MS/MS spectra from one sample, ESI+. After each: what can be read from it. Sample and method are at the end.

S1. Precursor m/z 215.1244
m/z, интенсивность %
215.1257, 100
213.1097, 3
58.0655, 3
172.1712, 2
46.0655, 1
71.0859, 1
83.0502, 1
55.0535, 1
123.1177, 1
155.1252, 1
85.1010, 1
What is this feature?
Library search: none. Formula: undetermined. Low-mass fragments fit 85.1010 C6H13+, 71.0859 C5H11+, 46.0655 C2H8N+. Eluted at 15.5 min.

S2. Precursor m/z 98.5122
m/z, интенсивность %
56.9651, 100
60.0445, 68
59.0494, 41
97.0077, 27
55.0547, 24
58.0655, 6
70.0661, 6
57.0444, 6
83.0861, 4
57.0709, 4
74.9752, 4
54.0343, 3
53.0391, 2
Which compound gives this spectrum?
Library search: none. Formula: undetermined. Eluted at 15.8 min.

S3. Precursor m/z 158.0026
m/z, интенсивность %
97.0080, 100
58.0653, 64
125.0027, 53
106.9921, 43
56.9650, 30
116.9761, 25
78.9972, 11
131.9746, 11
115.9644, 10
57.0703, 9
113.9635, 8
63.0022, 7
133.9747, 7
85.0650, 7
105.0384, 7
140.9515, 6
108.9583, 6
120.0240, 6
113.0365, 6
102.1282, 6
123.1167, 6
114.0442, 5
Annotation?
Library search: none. Formula: undetermined. Eluted at 15.8 min.

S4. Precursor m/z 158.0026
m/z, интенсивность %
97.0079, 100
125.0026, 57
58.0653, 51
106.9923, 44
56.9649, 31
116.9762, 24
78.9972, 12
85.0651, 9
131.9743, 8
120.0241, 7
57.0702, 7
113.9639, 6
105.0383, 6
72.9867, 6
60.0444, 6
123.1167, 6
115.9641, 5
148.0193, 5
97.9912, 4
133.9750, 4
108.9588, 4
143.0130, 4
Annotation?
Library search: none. Formula: undetermined. Eluted at 15.9 min.

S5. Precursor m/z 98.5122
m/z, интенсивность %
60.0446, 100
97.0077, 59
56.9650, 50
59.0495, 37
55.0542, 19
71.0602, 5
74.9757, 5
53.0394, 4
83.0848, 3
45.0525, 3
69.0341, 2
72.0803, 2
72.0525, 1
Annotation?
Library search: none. Formula: undetermined. Eluted at 15.9 min.

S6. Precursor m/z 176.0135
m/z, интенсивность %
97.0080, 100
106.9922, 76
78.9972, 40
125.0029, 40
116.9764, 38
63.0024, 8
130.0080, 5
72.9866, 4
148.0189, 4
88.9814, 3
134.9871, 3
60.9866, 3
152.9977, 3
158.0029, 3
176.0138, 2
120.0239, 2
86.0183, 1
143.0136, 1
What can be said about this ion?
Reads as calcium adduct ion (CaC8H8O2+). Estimated probability 0.65. Eluted at 15.9 min.

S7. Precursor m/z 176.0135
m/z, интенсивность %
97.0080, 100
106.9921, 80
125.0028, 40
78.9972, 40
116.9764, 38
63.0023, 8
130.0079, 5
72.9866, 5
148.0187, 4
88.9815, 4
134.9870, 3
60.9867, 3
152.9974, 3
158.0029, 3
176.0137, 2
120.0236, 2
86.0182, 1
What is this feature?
Reads as calcium adduct ion (CaC8H8O2+). Estimated probability 0.65. Eluted at 16.0 min.

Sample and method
Sample origin: Taonia atomaria
Mass spectrometer: LCMS-qTOF
Preparation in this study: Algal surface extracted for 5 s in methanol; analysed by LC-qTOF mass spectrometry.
Study design: Surface metabolites of the brown alga Taonia atomaria were extracted by a brief methanol dip as part of the EMBRC-France EMPREINTES project.
Extract: methanol, 5 s surface dip
Material: algal surface extract
Dataset: Taonia atomaria EMPREINTES project
